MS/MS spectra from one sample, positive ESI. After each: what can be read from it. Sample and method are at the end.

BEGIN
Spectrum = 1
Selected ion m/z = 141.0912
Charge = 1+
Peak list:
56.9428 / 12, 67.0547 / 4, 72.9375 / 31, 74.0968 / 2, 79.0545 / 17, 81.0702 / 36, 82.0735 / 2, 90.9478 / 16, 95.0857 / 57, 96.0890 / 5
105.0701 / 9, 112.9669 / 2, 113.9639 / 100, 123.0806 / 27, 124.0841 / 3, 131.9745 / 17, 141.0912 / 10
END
The ion is C8H13O2+. Some main peaks are unassigned, so the spectrum may be mixed. RT 2.3 min.

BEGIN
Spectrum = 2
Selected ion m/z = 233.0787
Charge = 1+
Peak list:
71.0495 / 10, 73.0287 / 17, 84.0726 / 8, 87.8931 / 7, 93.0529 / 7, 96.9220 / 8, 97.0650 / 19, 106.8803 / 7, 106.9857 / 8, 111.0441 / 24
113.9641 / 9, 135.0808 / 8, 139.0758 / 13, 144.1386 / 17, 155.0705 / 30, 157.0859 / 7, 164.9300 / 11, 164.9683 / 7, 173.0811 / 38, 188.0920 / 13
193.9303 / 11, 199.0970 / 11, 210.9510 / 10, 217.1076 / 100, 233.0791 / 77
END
The ion is C11H14NaO4+. Another ion of the same compound would help confirm this. RT 2.2 min.

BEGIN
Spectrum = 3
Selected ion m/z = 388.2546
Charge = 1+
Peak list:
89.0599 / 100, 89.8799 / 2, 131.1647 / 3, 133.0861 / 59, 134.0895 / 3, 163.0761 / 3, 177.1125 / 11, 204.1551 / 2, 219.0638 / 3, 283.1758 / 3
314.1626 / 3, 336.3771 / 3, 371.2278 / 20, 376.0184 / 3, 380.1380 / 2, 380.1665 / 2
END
Likely Octaethylene glycol, OCCOCCOCCOCCOCCOCCOCCOCCO (C16H34O9, [M+NH4]+). Class: Organooxygen compounds. RT 2.3 min.
Chance of each structure for C16H34O9 [M+NH4]+: Octaethylene glycol, OCCOCCOCCOCCOCCOCCOCCOCCO, p=89% | other, p=11%
Fragment ions: m/z 89.0599 C4H9O2+ (*CCOCCO) | m/z 133.0861 C6H13O3+ (*CCOCCOCCO) | m/z 177.1125 C8H17O4+ (*CCOCCOCCOCCO) | m/z 371.2278 C16H35O9+ (NH3 lost)

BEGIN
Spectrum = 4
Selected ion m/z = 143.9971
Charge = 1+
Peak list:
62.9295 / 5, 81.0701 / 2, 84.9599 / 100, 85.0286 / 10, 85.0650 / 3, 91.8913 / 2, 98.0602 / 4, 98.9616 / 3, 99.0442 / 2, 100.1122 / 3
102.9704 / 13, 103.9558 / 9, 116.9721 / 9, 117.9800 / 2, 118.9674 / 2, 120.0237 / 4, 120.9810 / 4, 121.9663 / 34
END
Likely inorganic or metal-containing ion. RT 2.3 min.

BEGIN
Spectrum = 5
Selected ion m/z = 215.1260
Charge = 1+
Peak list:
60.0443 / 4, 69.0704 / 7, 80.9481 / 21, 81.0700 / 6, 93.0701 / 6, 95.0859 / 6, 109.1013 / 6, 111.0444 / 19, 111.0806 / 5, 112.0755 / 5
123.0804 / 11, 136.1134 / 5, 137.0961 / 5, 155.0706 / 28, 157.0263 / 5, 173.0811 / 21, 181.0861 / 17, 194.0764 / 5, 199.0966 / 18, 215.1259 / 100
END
Small ions: 155.0706 C8H11O3+, 137.0961 C9H13O+, 123.0804 C8H11O+, 111.0806 C7H11O+, 109.1013 C8H13+, 93.0701 C7H9+, 81.0700 C6H9+. No confident formula. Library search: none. RT 2.4 min.

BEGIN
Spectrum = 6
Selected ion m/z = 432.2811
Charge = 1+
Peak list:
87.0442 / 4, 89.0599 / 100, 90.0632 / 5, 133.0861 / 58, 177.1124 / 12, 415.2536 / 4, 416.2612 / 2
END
Likely Nonaethylene glycol, OCCOCCOCCOCCOCCOCCOCCOCCOCCO (C18H38O10, [M+NH4]+). Class: Organooxygen compounds. RT 2.3 min.
Chance of each structure for C18H38O10 [M+NH4]+: Nonaethylene glycol, OCCOCCOCCOCCOCCOCCOCCOCCOCCO, p=87% | other, p=13%
Fragment ions: m/z 89.0599 C4H9O2+ (*CCOCCO) | m/z 133.0861 C6H13O3+ (*CCOCCOCCO) | m/z 177.1124 C8H17O4+ (*CCOCCOCCOCCO) | m/z 415.2536 C18H39O10+ (NH3 lost)

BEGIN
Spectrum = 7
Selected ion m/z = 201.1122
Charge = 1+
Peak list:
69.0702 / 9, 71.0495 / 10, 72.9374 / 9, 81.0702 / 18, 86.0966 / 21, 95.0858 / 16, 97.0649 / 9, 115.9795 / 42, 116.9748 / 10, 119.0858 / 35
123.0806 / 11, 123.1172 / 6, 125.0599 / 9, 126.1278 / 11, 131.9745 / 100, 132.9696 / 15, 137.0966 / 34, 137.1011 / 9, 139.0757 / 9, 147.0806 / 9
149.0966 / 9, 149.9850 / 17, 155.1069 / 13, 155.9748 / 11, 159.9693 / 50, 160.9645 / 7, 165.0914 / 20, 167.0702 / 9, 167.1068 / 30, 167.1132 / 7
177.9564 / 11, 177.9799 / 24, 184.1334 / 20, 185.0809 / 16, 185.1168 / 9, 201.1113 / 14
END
Neutral losses: 2 H2O to 165.0914, CH2O2 to 155.1069, CH2O2 + H2O to 137.0966. Small ions: 155.1069 C9H15O2+, 149.0966 C10H13O+, 139.0757 C8H11O2+, 137.0966 C9H13O+, 125.0599 C7H9O2+, 123.1172 C9H15+, 123.0806 C8H11O+, 97.0649 C6H9O+, 95.0858 C7H11+, 81.0702 C6H9+, 71.0495 C4H7O+, 69.0702 C5H9+. No confident formula. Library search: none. RT 2.3 min.

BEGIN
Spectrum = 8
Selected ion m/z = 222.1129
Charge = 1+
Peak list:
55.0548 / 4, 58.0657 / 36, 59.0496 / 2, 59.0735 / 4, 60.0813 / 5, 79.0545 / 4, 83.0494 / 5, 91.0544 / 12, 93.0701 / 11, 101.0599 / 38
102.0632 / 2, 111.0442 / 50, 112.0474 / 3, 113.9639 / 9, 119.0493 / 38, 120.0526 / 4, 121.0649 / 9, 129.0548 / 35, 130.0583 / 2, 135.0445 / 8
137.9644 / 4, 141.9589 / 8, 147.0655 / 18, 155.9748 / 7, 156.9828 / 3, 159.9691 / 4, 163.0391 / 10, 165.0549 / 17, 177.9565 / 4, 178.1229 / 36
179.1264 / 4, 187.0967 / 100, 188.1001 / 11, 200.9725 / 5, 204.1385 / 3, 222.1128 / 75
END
Likely formula C12H16NO3 ([M]+, ion C12H16NO3+). RT 2.2 min.
Chance of each structure for C12H16NO3 [M]+: C[N+](C)(C)CC(=O)c1ccc(C(=O)O)cc1 (in silico), p=19% | other, p=81%
Fragment ions: m/z 55.0548 C4H7+ (C8H9NO3 lost) | m/z 58.0657 C3H8N+ (C9H8O3 lost) | m/z 60.0813 C3H10N+ (C9H6O3 lost) | m/z 83.0494 C5H7O+ (C7H9NO2 lost) | m/z 91.0544 C7H7+ (C5H9NO3 lost) | m/z 93.0701 C7H9+ (C5H7NO3 lost) | m/z 101.0599 C5H9O2+ (C7H7NO lost) | m/z 111.0442 C6H7O2+ (C6H9NO lost) | m/z 119.0493 C8H7O+ (C4H9NO2 lost) | m/z 121.0649 C8H9O+ (C4H7NO2 lost) | m/z 129.0548 C6H9O3+ (C6H7N lost) | m/z 135.0445 C8H7O2+ (C4H9NO lost) | m/z 163.0391 C9H7O3+ (C3H9N lost) | m/z 165.0549 C9H9O3+ (C3H7N lost) | m/z 178.1229 C11H16NO+ (CO2 lost) | m/z 222.1128 C12H16NO3+ (precursor)

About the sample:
Organism: Mus musculus
MS platform: Q Exactive
Sample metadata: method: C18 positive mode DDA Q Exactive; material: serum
Data set: Maternal Infant Mouse Antibiotics
